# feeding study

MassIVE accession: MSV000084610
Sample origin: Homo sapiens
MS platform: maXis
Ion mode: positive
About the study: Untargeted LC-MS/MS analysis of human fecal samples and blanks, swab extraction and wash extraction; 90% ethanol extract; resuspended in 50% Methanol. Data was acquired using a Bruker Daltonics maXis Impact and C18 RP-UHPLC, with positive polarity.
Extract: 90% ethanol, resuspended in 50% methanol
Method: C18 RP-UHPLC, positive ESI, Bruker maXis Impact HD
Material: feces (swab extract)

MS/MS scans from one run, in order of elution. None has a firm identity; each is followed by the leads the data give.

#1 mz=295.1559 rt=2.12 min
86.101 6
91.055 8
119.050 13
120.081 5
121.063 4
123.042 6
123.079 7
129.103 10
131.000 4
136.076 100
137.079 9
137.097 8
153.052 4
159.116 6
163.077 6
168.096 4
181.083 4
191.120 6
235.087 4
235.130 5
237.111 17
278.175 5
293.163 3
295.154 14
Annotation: Tentative formulas, best first: C17H19N4O+ (score 0.60, explains 57%). Top candidate: [M+H]+ of C17H18N4O. If C17H19N4O+: main product ions: 235.087 C15H11N2O+, 159.116 C12H15+, 137.097 C9H13O+, 136.076 C8H10NO+, 129.103 C6H13N2O+, 120.081 C8H10N+, 119.050 C8H7O+, 91.055 C7H7+.

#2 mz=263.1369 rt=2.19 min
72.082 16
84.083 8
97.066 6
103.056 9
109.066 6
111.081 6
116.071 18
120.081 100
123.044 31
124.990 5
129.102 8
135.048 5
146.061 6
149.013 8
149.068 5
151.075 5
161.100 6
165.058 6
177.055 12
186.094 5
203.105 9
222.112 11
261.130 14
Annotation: Fragments with one fitting formula: 120.081 C8H10N+, 116.071 C5H10NO2+, 111.081 C7H11O+, 97.066 C6H9O+, 72.082 C4H10N+. Often a marker: 120.081 (phenylalanine immonium); isomers are possible.

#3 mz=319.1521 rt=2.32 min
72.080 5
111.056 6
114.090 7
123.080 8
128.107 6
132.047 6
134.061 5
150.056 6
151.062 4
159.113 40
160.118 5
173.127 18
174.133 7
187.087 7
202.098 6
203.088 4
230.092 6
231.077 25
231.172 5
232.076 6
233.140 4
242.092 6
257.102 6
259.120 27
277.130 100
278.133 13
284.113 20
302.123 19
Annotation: Best ion formula, uncertain: C14H19N6O3+.
Peaks:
  111.056 C5H7N2O+
  128.107 C7H14NO+
  134.061 C8H8NO+
  150.056 C8H8NO2+
  151.062 C6H7N4O+
  159.113 C7H15N2O2+
  187.087 C11H11N2O+
  202.098 C11H12N3O+
  230.092 C12H12N3O2+ (loss of C2H7N3O)
  231.077 C12H11N2O3+ (loss of C2H8N4)
  242.092 C13H12N3O2+ (loss of CH7N3O)
  257.102 C13H13N4O2+ (loss of CH6N2O)
  259.120 C13H15N4O2+ (loss of CH4N2O)
  277.130 C13H17N4O3+ (loss of CH2N2)
  284.113 C14H14N5O2+ (loss of H2O + NH3)
  302.123 C14H16N5O3+ (loss of NH3)

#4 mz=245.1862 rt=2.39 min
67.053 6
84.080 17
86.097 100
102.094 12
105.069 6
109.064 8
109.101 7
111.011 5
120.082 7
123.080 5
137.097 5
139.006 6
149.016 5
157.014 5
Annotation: [M+H]+ of C12H24N2O3; probably H-Ile-Leu-OH, CCC(C)C(N)C(=O)NC(CC(C)C)C(=O)O or a near isomer. Likely class: Carboxylic acids and derivatives.
Peaks:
  84.080 C5H10N+
  86.097 C5H12N+
  105.069 C8H9+
  109.101 C8H13+
  120.082 C8H10N+
  137.097 C9H13O+
Candidates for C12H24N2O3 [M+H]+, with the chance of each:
  Leucylleucine, CC(C)CC(N)C(=O)NC(CC(C)C)C(=O)O (30%)
  H-Leu-Ile-OH, CCC(C)C(NC(=O)C(N)CC(C)C)C(=O)O (8%)
  H-Ile-Leu-OH, CCC(C)C(N)C(=O)NC(CC(C)C)C(=O)O (6%)
  Isoleucylisoleucine, CCC(C)C(N)C(=O)NC(C(=O)O)C(C)CC (4%)
  not listed (52%)

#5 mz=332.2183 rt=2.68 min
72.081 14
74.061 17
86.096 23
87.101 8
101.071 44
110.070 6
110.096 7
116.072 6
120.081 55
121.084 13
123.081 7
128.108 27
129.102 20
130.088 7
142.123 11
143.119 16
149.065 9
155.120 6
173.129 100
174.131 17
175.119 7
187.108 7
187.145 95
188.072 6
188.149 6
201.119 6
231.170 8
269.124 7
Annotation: Ion C15H30N3O5+, likely [M+H]+ of C15H29N3O5; structure open.
Peaks:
  72.081 C4H10N+
  74.061 C3H8NO+
  86.096 C5H12N+
  101.071 C4H9N2O+
  110.096 C7H12N+
  116.072 C5H10NO2+
  120.081 C8H10N+
  129.102 C6H13N2O+
  142.123 C8H16NO+
  173.129 C8H17N2O2+
  187.108 C8H15N2O3+
  187.145 C9H19N2O2+
  231.170 C11H23N2O3+
Candidates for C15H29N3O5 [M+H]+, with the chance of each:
  Thr-Val-Ile, CCC(C)C(NC(=O)C(NC(=O)C(N)C(C)O)C(C)C)C(=O)O (19%)
  Thr-Val-Leu, CC(C)CC(NC(=O)C(NC(=O)C(N)C(C)O)C(C)C)C(=O)O (17%)
  not listed (64%)

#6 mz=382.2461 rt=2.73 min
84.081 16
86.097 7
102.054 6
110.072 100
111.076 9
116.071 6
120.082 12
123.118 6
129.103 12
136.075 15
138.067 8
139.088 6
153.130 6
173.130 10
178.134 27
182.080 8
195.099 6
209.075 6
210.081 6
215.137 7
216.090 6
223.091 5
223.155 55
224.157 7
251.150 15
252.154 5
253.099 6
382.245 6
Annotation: [M+H]+ of C18H31N5O4; a weak lead is CCC(C)C(NC(=O)C(Cc1cnc[nH]1)NC(=O)C(N)CC(C)C)C(=O)O or something close to it.
Peaks:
  84.081 C5H10N+
  86.097 C5H12N+
  110.072 C5H8N3+
  116.071 C5H10NO2+
  120.082 C8H10N+
  123.118 C9H15+
  129.103 C6H13N2O+
  136.075 C8H10NO+
  139.088 C7H11N2O+
  173.130 C8H17N2O2+
  178.134 C10H16N3+
  223.155 C11H19N4O+
  251.150 C12H19N4O2+
  382.245 C18H32N5O4+ (precursor)

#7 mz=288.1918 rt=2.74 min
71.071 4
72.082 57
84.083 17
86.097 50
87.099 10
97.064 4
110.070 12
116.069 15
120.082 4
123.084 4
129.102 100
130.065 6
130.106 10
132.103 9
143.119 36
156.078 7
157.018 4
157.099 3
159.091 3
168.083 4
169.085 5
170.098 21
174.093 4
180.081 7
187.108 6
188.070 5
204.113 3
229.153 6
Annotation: Ion C13H26N3O4+, likely [M+H]+ of C13H25N3O4; structure open. This scan alone may not settle the call.
Peaks:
  72.082 C4H10N+
  86.097 C5H12N+
  97.064 C6H9O+
  129.102 C6H13N2O+
  130.065 C9H8N+
  187.108 C8H15N2O3+

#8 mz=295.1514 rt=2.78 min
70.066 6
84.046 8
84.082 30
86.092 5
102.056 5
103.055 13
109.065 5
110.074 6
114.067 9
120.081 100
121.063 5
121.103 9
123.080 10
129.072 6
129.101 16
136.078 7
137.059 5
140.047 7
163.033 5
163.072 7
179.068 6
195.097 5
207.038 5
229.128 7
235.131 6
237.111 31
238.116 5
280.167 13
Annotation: Fragments with one fitting formula: 70.066 C4H8N+.

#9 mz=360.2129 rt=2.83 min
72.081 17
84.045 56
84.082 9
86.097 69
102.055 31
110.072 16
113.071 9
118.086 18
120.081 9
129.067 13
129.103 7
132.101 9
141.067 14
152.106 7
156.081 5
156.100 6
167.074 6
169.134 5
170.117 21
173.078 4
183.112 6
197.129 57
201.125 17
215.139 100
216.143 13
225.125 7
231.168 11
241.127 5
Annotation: [M+H]+ of C16H29N3O6; a weak lead is Glu-Ile-Val, CCC(C)C(NC(=O)C(N)CCC(=O)O)C(=O)NC(C(=O)O)C(C)C or something close to it.
Peaks:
  72.081 C4H10N+
  84.045 C4H6NO+
  86.097 C5H12N+
  102.055 C4H8NO2+
  110.072 C5H8N3+
  113.071 C5H9N2O+
  118.086 C5H12NO2+
  120.081 C8H10N+
  129.067 C5H9N2O2+
  132.101 C6H14NO2+
  156.081 C11H10N+
  169.134 C9H17N2O+
  183.112 C9H15N2O2+
  197.129 C10H17N2O2+
  215.139 C10H19N2O3+
Candidates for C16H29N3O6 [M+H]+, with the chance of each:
  Glu-Ile-Val, CCC(C)C(NC(=O)C(N)CCC(=O)O)C(=O)NC(C(=O)O)C(C)C (34%)
  Glu-Leu-Val, CC(C)CC(NC(=O)C(N)CCC(=O)O)C(=O)NC(C(=O)O)C(C)C (9%)
  not listed (57%)

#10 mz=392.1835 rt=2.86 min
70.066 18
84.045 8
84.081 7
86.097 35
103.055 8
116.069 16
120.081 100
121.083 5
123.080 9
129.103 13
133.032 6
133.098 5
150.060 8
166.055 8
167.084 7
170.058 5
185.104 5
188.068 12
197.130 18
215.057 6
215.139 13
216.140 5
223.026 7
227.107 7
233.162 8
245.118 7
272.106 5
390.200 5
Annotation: Fragments with one fitting formula: 133.098 C5H13N2O2+, 129.103 C6H13N2O+, 120.081 C8H10N+, 86.097 C5H12N+, 84.081 C5H10N+, 84.045 C4H6NO+. Often a marker: 120.081 (phenylalanine immonium), 86.097 (leucine or isoleucine immonium); isomers are possible.

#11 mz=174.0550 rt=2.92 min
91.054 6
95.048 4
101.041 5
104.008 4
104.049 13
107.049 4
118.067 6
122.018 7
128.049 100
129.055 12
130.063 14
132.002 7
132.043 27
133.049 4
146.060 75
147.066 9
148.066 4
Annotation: Tentatively (2-oxo-2,3-dihydro-1H-indol-3-yl)acetic acid, O=C(O)CC1C(O)=Nc2ccccc21 (C10H9NO3, [M+H-H2O]+). This ion alone may not settle the call.
Peaks:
  91.054 C7H7+ (loss of C3HNO2)
  104.049 C7H6N+ (loss of C3H2O2)
  107.049 C7H7O+ (loss of C3HNO)
  128.049 C9H6N+ (loss of CH2O2)
  146.060 C9H8NO+ (loss of CO)

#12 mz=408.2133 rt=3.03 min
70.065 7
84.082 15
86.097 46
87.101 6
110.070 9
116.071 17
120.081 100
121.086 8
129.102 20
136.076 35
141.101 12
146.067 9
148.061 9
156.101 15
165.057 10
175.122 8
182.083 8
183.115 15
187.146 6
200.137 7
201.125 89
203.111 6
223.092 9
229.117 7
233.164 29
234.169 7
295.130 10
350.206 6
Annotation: Ion C20H30N3O6+, likely [M+H]+ of C20H29N3O6; structure open.
Peaks:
  70.065 C4H8N+
  86.097 C5H12N+
  116.071 C5H10NO2+
  120.081 C8H10N+
  129.102 C6H13N2O+
  136.076 C8H10NO+
  148.061 C5H10NO4+
  156.101 C8H14NO2+
  201.125 C9H17N2O3+
  223.092 C7H15N2O6+
  233.164 C14H21N2O+
  295.130 C14H19N2O5+
Candidates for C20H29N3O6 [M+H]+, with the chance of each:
  Leu-Phe-Glu, CC(C)CC(N)C(=O)NC(Cc1ccccc1)C(=O)NC(CCC(=O)O)C(=O)O (18%)
  Ile-Phe-Glu, CCC(C)C(N)C(=O)NC(Cc1ccccc1)C(=O)NC(CCC(=O)O)C(=O)O (5%)
  Phe-Leu-Glu, CC(C)CC(NC(=O)C(N)Cc1ccccc1)C(=O)NC(CCC(=O)O)C(=O)O (4%)
  not listed (73%)

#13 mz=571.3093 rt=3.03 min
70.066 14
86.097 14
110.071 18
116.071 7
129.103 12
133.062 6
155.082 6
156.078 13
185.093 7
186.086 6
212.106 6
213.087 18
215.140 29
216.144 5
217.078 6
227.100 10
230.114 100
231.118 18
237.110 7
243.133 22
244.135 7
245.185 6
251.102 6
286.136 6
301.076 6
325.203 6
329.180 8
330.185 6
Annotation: Best ion formula, uncertain: C25H43N6O9+.
Peaks:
  86.097 C5H12N+
  110.071 C5H8N3+
  116.071 C5H10NO2+
  155.082 C7H11N2O2+
  156.078 C6H10N3O2+
  213.087 C9H13N2O4+
  215.140 C10H19N2O3+
  230.114 C9H16N3O4+
  237.110 C9H13N6O2+

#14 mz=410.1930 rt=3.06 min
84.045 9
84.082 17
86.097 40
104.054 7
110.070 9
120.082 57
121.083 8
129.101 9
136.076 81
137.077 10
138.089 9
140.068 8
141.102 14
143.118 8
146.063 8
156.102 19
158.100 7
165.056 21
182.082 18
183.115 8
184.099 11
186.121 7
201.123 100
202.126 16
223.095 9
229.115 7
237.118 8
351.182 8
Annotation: [M+H]+ of C19H27N3O7; a weak lead is Asp-Ile-Tyr, CCC(C)C(NC(=O)C(N)CC(=O)O)C(=O)NC(Cc1ccc(O)cc1)C(=O)O or something close to it.
Peaks:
  84.045 C4H6NO+
  86.097 C5H12N+
  120.082 C8H10N+
  136.076 C8H10NO+
  141.102 C7H13N2O+
  143.118 C7H15N2O+
  156.102 C8H14NO2+
  165.056 C9H9O3+
  182.082 C9H12NO3+
  184.099 C12H12N2+•
  201.123 C9H17N2O3+
Candidates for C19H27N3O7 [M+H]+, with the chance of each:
  Asp-Ile-Tyr, CCC(C)C(NC(=O)C(N)CC(=O)O)C(=O)NC(Cc1ccc(O)cc1)C(=O)O (32%)
  Asp-Leu-Tyr, CC(C)CC(NC(=O)C(N)CC(=O)O)C(=O)NC(Cc1ccc(O)cc1)C(=O)O (8%)
  not listed (60%)

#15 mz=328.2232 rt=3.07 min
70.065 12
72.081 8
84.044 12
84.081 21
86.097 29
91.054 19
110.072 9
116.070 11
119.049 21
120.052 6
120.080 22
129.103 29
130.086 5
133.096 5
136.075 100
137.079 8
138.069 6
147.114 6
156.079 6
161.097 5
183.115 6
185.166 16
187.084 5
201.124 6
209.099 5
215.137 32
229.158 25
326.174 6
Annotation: Ion C16H30N3O4+, likely [M+H]+ of C16H29N3O4; structure open.
Peaks:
  70.065 C4H8N+
  72.081 C4H10N+
  84.044 C4H6NO+
  84.081 C5H10N+
  86.097 C5H12N+
  91.054 C7H7+
  110.072 C5H8N3+
  116.070 C5H10NO2+
  119.049 C8H7O+
  120.080 C8H10N+
  129.103 C6H13N2O+
  130.086 C6H12NO2+
  136.075 C8H10NO+
  161.097 C11H13O+
  201.124 C9H17N2O3+
  229.158 C14H19N3+•

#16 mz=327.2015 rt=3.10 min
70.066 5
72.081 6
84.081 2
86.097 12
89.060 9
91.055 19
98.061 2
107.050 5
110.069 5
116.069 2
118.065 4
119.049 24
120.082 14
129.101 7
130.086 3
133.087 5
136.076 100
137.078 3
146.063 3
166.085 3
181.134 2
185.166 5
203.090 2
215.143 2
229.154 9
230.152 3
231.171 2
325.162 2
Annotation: Fragments with one fitting formula: 136.076 C8H10NO+, 120.082 C8H10N+, 91.055 C7H7+, 89.060 C4H9O2+, 86.097 C5H12N+, 72.081 C4H10N+. Often a marker: 136.076 (tyrosine immonium), 91.055 (benzyl or tropylium); isomers are possible.

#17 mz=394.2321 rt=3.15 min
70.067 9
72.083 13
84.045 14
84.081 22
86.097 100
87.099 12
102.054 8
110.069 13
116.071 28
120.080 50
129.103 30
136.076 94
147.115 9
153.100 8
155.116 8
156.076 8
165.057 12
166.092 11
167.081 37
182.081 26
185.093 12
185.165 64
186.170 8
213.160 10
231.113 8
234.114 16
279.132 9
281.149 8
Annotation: [M+H]+ of C20H31N3O5; a weak lead is Leu-Val-Tyr, CC(C)CC(N)C(=O)NC(C(=O)NC(Cc1ccc(O)cc1)C(=O)O)C(C)C or something close to it. Likely class: Polypeptides.
Peaks:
  84.045 C4H6NO+
  84.081 C5H10N+
  86.097 C5H12N+
  102.054 C4H8NO2+
  116.071 C5H10NO2+
  120.080 C8H10N+
  129.103 C6H13N2O+
  136.076 C8H10NO+
  156.076 C6H10N3O2+
  165.057 C12H7N+•
  167.081 C8H11N2O2+
  182.081 C9H12NO3+
  185.093 C8H13N2O3+
  185.165 C10H21N2O+
  213.160 C11H21N2O2+
  231.113 C13H15N2O2+
  281.149 C14H21N2O4+

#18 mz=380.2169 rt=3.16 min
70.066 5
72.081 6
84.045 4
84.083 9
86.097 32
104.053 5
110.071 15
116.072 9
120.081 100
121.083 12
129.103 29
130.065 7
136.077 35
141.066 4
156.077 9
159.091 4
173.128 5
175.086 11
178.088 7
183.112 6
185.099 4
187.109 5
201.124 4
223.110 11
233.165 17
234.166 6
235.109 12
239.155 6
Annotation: Ion C19H30N3O5+, likely [M+H]+ of C19H29N3O5; structure open.
Peaks:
  70.066 C4H8N+
  72.081 C4H10N+
  84.045 C4H6NO+
  86.097 C5H12N+
  110.071 C5H8N3+
  120.081 C8H10N+
  129.103 C6H13N2O+
  130.065 C9H8N+
  136.077 C8H10NO+
  141.066 C6H9N2O2+
  156.077 C6H10N3O2+
  159.091 C10H11N2+
  173.128 C8H17N2O2+
  175.086 C10H11N2O+
  201.124 C9H17N2O3+
  233.165 C14H21N2O+
  235.109 C12H15N2O3+
  239.155 C16H19N2+

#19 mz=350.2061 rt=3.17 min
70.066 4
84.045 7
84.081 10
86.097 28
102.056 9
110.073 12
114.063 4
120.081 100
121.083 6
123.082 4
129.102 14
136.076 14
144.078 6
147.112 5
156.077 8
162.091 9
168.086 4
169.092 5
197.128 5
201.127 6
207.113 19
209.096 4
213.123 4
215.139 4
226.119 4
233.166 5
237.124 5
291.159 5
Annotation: Best ion formula, uncertain: C18H28N3O4+.
Peaks:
  70.066 C4H8N+
  84.045 C4H6NO+
  84.081 C5H10N+
  86.097 C5H12N+
  102.056 C4H8NO2+
  120.081 C8H10N+
  129.102 C6H13N2O+
  136.076 C8H10NO+
  144.078 C5H10N3O2+
  156.077 C6H10N3O2+
  162.091 C10H12NO+
  197.128 C10H17N2O2+
  201.127 C14H17O+
  207.113 C11H15N2O2+
  213.123 C10H17N2O3+
  215.139 C10H19N2O3+
  233.166 C14H21N2O+
  237.124 C12H17N2O3+
  291.159 C17H23O4+ (loss of CH5N3)
